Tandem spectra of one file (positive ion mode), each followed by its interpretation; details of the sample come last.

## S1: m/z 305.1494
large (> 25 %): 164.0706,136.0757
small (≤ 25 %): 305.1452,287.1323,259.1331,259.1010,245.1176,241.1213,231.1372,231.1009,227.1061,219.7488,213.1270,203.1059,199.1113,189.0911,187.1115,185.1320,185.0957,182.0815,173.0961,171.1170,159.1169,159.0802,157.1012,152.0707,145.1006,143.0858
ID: Best ion formula, uncertain: C16H21N2O4+. The call may need more than this one scan. Retention time: 251 s.
Peak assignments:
245.1176 C15H17O3+ loss of CH4N2O
213.1270 C15H17O+ loss of CH4N2O3
199.1113 C14H15O+ loss of C2H6N2O3
189.0911 C12H13O2+ loss of C4H8N2O2
187.1115 C13H15O+ loss of C3H6N2O3
185.1320 C14H17+ loss of C2H4N2O4
185.0957 C13H13O+ loss of C3H8N2O3
182.0815 C9H12NO3+ loss of C7H9NO
173.0961 C12H13O+ loss of C4H8N2O3
171.1170 C13H15+ loss of C3H6N2O4
164.0706 C9H10NO2+ loss of C7H11NO2
159.1169 C12H15+ loss of C4H6N2O4
159.0802 C11H11O+ loss of C5H10N2O3
157.1012 C12H13+ loss of C4H8N2O4
152.0707 C8H10NO2+ loss of C8H11NO2
145.1006 C11H13+ loss of C5H8N2O4
143.0858 C11H11+ loss of C5H10N2O4
136.0757 C8H10NO+ loss of C8H11NO3

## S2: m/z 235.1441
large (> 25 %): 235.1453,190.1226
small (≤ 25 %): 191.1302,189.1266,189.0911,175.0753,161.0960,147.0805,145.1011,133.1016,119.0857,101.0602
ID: Ion C13H19N2O2+, likely [M+H]+ of C13H18N2O2; structure open. Retention time: 251 s.
Peak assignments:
235.1453 C13H19N2O2+ (precursor)
191.1302 C12H17NO+•
190.1226 C12H16NO+ loss of CH3NO
189.0911 C12H13O2+ loss of CH6N2
161.0960 C11H13O+ loss of C2H6N2O
147.0805 C10H11O+ loss of C3H8N2O
145.1011 C11H13+ loss of C2H6N2O2
119.0857 C9H11+ loss of C4H8N2O2

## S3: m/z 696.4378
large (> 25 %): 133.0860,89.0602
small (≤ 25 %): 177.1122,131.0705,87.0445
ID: [M+NH4]+ of C30H62O16, probably HO-PEG15-OH, OCCOCCOCCOCCOCCOCCOCCOCCOCCOCCOCCOCCOCCOCCOCCO. Retention time: 251 s.
Peak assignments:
177.1122 C8H17O4+ from *CCOCCOCCOCCO
133.0860 C6H13O3+ from *CCOCCOCCO
89.0602 C4H9O2+ from *CCOCCO
87.0445 C4H7O2+
Structure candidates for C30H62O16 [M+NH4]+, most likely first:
HO-PEG15-OH, OCCOCCOCCOCCOCCOCCOCCOCCOCCOCCOCCOCCOCCOCCOCCO 89%
other 11%

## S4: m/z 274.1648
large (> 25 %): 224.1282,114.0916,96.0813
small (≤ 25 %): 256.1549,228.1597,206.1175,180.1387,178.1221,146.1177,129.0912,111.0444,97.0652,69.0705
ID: Tentatively 6-[(6-methoxy-6-oxohexyl)amino]-6-oxohexanoic acid, COC(=O)CCCCCNC(=O)CCCCC(=O)O (C13H23NO5, [M+H]+). Class: Fatty Acyls. Retention time: 253 s.
Peak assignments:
256.1549 C13H22NO4+ loss of H2O
228.1597 C12H22NO3+ loss of CH2O2
224.1282 C12H18NO3+ loss of CH6O2
206.1175 C12H16NO2+ loss of CH8O3
180.1387 C11H18NO+ loss of C2H6O4
178.1221 C11H16NO+ loss of C2H8O4
146.1177 C7H16NO2+ loss of C6H8O3
129.0912 C7H13O2+ loss of C6H11NO3
114.0916 C6H12NO+ loss of C7H12O4
97.0652 C6H9O+ loss of C7H15NO4
96.0813 C6H10N+ loss of C7H14O5
69.0705 C5H9+
Structure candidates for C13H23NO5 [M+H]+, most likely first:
6-[(6-methoxy-6-oxohexyl)amino]-6-oxohexanoic acid, COC(=O)CCCCCNC(=O)CCCCC(=O)O 67%
other 33%

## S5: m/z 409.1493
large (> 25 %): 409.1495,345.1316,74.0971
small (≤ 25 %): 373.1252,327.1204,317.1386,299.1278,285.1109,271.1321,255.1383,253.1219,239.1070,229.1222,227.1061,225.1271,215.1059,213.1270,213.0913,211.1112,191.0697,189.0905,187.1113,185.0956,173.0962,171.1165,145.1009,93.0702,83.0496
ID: Ion C20H25O9+, likely [M+H]+ of C20H24O9; structure open. Retention time: 253 s.
Peak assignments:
409.1495 C20H25O9+ (precursor)
317.1386 C18H21O5+ loss of C2H4O4
299.1278 C18H19O4+ loss of C2H6O5
255.1383 C17H19O2+ loss of C3H6O7
239.1070 C16H15O2+ loss of C4H10O7
229.1222 C15H17O2+ loss of C5H8O7
225.1271 C16H17O+ loss of C4H8O8
213.1270 C15H17O+ loss of C5H8O8
213.0913 C14H13O2+ loss of C6H12O7
189.0905 C12H13O2+
187.1113 C13H15O+
185.0956 C13H13O+
173.0962 C12H13O+
171.1165 C13H15+
145.1009 C11H13+
93.0702 C7H9+
83.0496 C5H7O+
Structure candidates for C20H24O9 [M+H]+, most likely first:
Eurycomanone, C=C1C(O)C2(O)OCC34C(CC5C(C)=CC(=O)C(O)C5(C)C23)OC(=O)C(O)C14O 20%
CC1=CC(=O)C(O)C2(C)C1CC1OC(=O)C(O)C3(O)C(C)C4(O)C(=O)OCC13C42 11%
CC1C(=O)OC2C(O)C34C5CC(C(C)(C)C)C36CC(=O)OC6OC4(C(=O)O5)C12O 7%
CC1C(=O)OC2CC34C5OC(=O)C3(OC3OC(=O)C(O)C34C(C(C)(C)C)C5O)C21 4%
other 58%

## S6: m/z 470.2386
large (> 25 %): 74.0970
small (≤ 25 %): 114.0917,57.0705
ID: Low-mass fragments fit 114.0917 C6H12NO+, 74.0970 C4H12N+. Ranked ion formulas (unconfirmed): C23H36NO9+ (score 0.62, explains 54%). Retention time: 254 s.

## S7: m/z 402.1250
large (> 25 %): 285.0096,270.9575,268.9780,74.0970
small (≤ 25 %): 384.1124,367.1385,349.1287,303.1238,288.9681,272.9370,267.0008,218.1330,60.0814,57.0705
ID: Low-mass fragments fit 74.0970 C4H12N+, 60.0814 C3H10N+, 57.0705 C4H9+. Retention time: 255 s.

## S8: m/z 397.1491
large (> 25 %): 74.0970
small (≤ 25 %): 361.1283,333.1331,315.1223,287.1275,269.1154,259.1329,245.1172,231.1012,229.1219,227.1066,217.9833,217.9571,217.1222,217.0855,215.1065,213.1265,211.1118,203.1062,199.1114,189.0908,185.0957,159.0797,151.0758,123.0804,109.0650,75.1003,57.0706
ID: Best ion formula, uncertain: C19H25O9+. Retention time: 257 s.
Peak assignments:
361.1283 C19H21O7+ loss of 2 H2O
287.1275 C17H19O4+ loss of C2H6O5
259.1329 C16H19O3+ loss of C3H6O6
245.1172 C15H17O3+ loss of C4H8O6
231.1012 C14H15O3+ loss of C5H10O6
227.1066 C15H15O2+ loss of C4H10O7
217.1222 C14H17O2+ loss of C5H8O7
217.0855 C13H13O3+ loss of C6H12O6
215.1065 C14H15O2+ loss of C5H10O7
211.1118 C15H15O+ loss of C4H10O8
203.1062 C13H15O2+ loss of C6H10O7
199.1114 C14H15O+ loss of C5H10O8
189.0908 C12H13O2+
185.0957 C13H13O+
151.0758 C9H11O2+
123.0804 C8H11O+
109.0650 C7H9O+
57.0706 C4H9+
Structure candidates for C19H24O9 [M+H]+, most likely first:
Hirsutolide, CC(=O)OCC1=C2C(=CC3(C)CCC(O)(O3)C(C)(O)CC2OC(C)=O)OC1=O 19%
other 81%

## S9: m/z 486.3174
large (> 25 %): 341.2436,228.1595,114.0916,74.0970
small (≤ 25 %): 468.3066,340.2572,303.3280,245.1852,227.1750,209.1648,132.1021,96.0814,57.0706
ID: Tentatively O=C(O)CCCCCNC(=O)CCCCCNC(=O)CCCCCNC(=O)CCCCC(=O)O (C24H43N3O7, [M+H]+). Retention time: 258 s.
Peak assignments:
468.3066 C24H42N3O6+ loss of H2O
341.2436 C18H33N2O4+ loss of C6H11NO3
228.1595 C12H22NO3+
227.1750 C12H23N2O2+
209.1648 C12H21N2O+
132.1021 C6H14NO2+
114.0916 C6H12NO+
96.0814 C6H10N+
74.0970 C4H12N+
57.0706 C4H9+
Structure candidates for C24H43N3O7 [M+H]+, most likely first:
O=C(O)CCCCCNC(=O)CCCCCNC(=O)CCCCCNC(=O)CCCCC(=O)O 63%
other 37%

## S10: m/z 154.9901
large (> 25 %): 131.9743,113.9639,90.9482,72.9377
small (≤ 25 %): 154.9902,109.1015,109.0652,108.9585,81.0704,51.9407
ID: Reads as inorganic or metal-containing ion. Retention time: 259 s.

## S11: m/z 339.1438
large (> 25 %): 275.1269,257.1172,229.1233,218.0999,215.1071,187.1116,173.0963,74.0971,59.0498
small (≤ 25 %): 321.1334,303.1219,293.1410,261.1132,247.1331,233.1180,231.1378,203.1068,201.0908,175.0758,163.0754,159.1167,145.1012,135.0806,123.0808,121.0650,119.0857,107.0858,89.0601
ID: Ion C17H23O7+, likely [M+H]+ of C17H22O7; structure open. Retention time: 259 s.
Peak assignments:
321.1334 C17H21O6+ loss of H2O
261.1132 C15H17O4+ loss of C2H6O3
257.1172 C16H17O3+ loss of CH6O4
247.1331 C15H19O3+ loss of C2H4O4
233.1180 C14H17O3+ loss of C3H6O4
231.1378 C15H19O2+ loss of C2H4O5
229.1233 C15H17O2+ loss of C2H6O5
215.1071 C14H15O2+ loss of C3H8O5
203.1068 C13H15O2+ loss of C4H8O5
201.0908 C13H13O2+ loss of C4H10O5
187.1116 C13H15O+ loss of C4H8O6
175.0758 C11H11O2+ loss of C6H12O5
173.0963 C12H13O+ loss of C5H10O6
163.0754 C10H11O2+ loss of C7H12O5
159.1167 C12H15+ loss of C5H8O7
145.1012 C11H13+ loss of C6H10O7
135.0806 C9H11O+
123.0808 C8H11O+
121.0650 C8H9O+
119.0857 C9H11+
107.0858 C8H11+
89.0601 C4H9O2+
59.0498 C3H7O+

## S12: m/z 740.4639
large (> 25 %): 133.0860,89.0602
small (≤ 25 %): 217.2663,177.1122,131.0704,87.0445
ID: [M+NH4]+ of C32H66O17, probably HO-PEG16-OH, OCCOCCOCCOCCOCCOCCOCCOCCOCCOCCOCCOCCOCCOCCOCCOCCO. Class: Organooxygen compounds. Retention time: 259 s.
Peak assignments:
177.1122 C8H17O4+ from *CCOCCOCCOCCO
133.0860 C6H13O3+ from *CCOCCOCCO
89.0602 C4H9O2+ from *CCOCCO
87.0445 C4H7O2+
Structure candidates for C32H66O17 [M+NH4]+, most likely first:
HO-PEG16-OH, OCCOCCOCCOCCOCCOCCOCCOCCOCCOCCOCCOCCOCCOCCOCCOCCO 84%
other 16%

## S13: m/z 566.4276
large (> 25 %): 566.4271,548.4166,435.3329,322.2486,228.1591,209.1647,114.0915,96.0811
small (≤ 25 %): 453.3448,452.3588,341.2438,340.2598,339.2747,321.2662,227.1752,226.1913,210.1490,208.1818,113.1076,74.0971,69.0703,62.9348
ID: Tentatively O=C1CCCCCNC(=O)CCCCCNC(=O)CCCCCNC(=O)CCCCCNC(=O)CCCCCN1 (C30H55N5O5, [M+H]+). Retention time: 259 s.
Peak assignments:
566.4271 C30H56N5O5+ (precursor)
453.3448 C24H45N4O4+ loss of C6H11NO
435.3329 C24H43N4O3+ loss of C6H13NO2
341.2438 C18H33N2O4+
340.2598 C18H34N3O3+
321.2662 C18H33N4O+
228.1591 C12H22NO3+
227.1752 C12H23N2O2+
226.1913 C12H24N3O+
209.1647 C12H21N2O+
208.1818 C12H22N3+
114.0915 C6H12NO+
113.1076 C6H13N2+
96.0811 C6H10N+
74.0971 C4H12N+
69.0703 C5H9+
Structure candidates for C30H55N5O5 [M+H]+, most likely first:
O=C1CCCCCNC(=O)CCCCCNC(=O)CCCCCNC(=O)CCCCCNC(=O)CCCCCN1 58%
other 42%

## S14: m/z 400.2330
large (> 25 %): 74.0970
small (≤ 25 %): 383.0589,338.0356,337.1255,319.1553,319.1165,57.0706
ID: Best ion formula, uncertain: C20H34NO7+. Another ion of the same compound would help confirm this. Retention time: 263 s.
Peak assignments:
74.0970 C4H12N+
57.0706 C4H9+

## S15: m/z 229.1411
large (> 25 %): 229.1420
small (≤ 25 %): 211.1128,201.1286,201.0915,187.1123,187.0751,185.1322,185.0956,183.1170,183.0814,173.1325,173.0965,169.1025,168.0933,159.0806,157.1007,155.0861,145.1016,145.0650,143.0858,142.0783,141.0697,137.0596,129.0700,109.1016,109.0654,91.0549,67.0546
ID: Ion formula C10H22NaO4+; adduct and structure open. Another ion of the same compound would help confirm this. Retention time: 265 s.

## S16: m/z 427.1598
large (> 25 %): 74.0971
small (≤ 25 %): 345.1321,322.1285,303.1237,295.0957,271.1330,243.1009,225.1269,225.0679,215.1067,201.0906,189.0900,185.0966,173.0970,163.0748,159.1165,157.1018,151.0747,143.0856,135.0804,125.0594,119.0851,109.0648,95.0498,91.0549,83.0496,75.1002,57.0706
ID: Ion formula C20H27O10+; adduct and structure open. This scan alone may not settle the call. Some main peaks are unassigned, so the spectrum may be mixed. Retention time: 265 s.

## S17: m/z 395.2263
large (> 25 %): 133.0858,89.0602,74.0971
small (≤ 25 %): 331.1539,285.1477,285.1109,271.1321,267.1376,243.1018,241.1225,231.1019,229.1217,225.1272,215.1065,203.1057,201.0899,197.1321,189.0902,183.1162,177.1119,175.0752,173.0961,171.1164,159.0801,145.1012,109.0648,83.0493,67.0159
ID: Best ion formula, uncertain: C17H32N4NaO5+. The call may need more than this one scan. Retention time: 266 s.
Peak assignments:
231.1019 C14H15O3+ loss of C3H17N4NaO2
215.1065 C14H15O2+ loss of C3H17N4NaO3
201.0899 C11H14NaO2+ loss of C6H18N4O3
197.1321 C15H17+ loss of C2H15N4NaO5
175.0752 C11H11O2+
173.0961 C12H13O+
171.1164 C13H15+
159.0801 C11H11O+
145.1012 C11H13+
109.0648 C7H9O+
83.0493 C5H7O+
74.0971 C4H12N+
67.0159 C2H4NaO+

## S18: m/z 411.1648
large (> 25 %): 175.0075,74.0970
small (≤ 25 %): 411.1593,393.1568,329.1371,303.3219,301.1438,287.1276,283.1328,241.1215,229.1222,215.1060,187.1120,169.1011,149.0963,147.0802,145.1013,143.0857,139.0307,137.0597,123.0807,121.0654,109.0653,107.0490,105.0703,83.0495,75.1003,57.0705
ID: Ion C20H27O9+, likely [M+H]+ of C20H26O9; structure open. Retention time: 266 s.
Peak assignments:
301.1438 C18H21O4+ loss of C2H6O5
287.1276 C17H19O4+ loss of C3H8O5
283.1328 C18H19O3+ loss of C2H8O6
229.1222 C15H17O2+ loss of C5H10O7
187.1120 C13H15O+
169.1011 C13H13+
149.0963 C10H13O+
147.0802 C10H11O+
145.1013 C11H13+
143.0857 C11H11+
137.0597 C8H9O2+
123.0807 C8H11O+
121.0654 C8H9O+
109.0653 C7H9O+
107.0490 C7H7O+
105.0703 C8H9+
83.0495 C5H7O+
57.0705 C4H9+
Structure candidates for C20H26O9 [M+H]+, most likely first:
13,21-dihydroeurycomanone, CC1=CC(=O)C(O)C2(C)C1CC1OC(=O)C(O)C3(O)C(C)C(O)C4(O)OCC13C42 21%
other 79%

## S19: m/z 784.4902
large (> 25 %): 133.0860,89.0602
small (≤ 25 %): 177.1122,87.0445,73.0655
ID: [M+NH4]+ of C34H70O18, probably HO-PEG17-OH, OCCOCCOCCOCCOCCOCCOCCOCCOCCOCCOCCOCCOCCOCCOCCOCCOCCO. Class: Organooxygen compounds. Retention time: 266 s.
Peak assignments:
177.1122 C8H17O4+ from *CCOCCOCCOCCO
133.0860 C6H13O3+ from *CCOCCOCCO
89.0602 C4H9O2+ from *CCOCCO
87.0445 C4H7O2+
Structure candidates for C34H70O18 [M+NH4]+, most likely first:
HO-PEG17-OH, OCCOCCOCCOCCOCCOCCOCCOCCOCCOCCOCCOCCOCCOCCOCCOCCOCCO 87%
other 13%

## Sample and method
Source given for the study: environmental samples
Instrument: Q Exactive
This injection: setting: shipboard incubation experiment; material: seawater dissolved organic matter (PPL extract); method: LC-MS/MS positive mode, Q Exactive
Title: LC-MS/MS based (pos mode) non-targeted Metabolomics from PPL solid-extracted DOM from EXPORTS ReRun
